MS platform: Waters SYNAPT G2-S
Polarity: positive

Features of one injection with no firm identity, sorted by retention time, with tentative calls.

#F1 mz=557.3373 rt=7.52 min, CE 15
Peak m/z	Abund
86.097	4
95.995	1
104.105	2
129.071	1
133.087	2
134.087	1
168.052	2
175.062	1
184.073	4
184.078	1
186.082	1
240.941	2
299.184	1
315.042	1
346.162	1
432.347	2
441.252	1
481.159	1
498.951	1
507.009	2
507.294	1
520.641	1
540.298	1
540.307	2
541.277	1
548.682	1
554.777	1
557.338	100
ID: Unknown. The spectrum may be mixed.

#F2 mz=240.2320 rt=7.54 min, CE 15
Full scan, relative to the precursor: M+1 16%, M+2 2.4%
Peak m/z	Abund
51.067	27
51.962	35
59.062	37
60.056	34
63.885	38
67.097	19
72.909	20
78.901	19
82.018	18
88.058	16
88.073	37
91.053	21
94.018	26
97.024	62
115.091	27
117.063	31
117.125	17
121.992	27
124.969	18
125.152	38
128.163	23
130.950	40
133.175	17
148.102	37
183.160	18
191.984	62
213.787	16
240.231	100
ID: Best ion formula, uncertain: C15H30NO+. Possibly formed in the source. Much of the strong signal is not assigned to this ion.

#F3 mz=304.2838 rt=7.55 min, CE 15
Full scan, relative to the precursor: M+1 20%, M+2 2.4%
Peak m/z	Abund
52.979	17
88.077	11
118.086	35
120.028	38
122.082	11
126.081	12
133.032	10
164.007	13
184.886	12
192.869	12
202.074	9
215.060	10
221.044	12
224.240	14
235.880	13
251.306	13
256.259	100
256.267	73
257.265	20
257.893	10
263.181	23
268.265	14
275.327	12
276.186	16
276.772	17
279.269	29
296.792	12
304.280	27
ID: The ion is C17H38NO3+. This scan alone may not settle the call. Much of the strong signal is not assigned to this ion.

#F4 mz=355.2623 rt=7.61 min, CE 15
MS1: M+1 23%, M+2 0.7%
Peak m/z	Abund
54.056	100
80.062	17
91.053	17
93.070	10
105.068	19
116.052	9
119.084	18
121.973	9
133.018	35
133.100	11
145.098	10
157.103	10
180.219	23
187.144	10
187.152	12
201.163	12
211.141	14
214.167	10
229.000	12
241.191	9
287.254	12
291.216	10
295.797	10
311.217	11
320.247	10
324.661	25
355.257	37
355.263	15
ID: Best ion formula, uncertain: C24H35O2+. Much of the strong signal is not assigned to this ion.

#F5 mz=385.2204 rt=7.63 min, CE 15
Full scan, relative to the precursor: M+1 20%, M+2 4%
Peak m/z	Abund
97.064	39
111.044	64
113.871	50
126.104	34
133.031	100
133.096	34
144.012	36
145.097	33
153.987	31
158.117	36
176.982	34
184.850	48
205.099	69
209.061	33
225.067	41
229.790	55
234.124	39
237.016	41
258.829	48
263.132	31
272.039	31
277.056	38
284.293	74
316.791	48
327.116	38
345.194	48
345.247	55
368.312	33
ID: Best ion formula, uncertain: C20H33O7+. Much of the strong signal is not assigned to this ion.

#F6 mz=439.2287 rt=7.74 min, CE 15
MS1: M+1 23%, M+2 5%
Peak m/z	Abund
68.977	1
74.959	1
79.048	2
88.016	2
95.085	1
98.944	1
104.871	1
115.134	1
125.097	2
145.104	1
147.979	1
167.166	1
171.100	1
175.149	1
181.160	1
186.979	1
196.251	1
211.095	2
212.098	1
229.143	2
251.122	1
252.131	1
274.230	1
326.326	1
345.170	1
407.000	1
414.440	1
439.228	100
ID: Best ion formula, uncertain: C21H36NaO8+.

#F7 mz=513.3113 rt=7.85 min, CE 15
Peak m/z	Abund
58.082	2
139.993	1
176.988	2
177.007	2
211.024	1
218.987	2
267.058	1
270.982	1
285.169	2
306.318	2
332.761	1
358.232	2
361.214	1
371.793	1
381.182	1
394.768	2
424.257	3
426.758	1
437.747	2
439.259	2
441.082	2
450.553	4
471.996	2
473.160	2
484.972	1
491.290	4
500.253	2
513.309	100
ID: Reads as multiply charged ion. Another ion of the same compound would help confirm this. Confidence 0.90. The spectrum may be mixed.

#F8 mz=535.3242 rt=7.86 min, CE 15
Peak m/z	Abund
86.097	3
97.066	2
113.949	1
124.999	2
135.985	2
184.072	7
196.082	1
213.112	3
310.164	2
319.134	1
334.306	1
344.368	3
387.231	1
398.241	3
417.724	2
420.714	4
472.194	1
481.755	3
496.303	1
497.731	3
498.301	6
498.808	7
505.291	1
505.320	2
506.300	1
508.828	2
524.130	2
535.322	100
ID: No confident match or formula. The spectrum may be mixed.
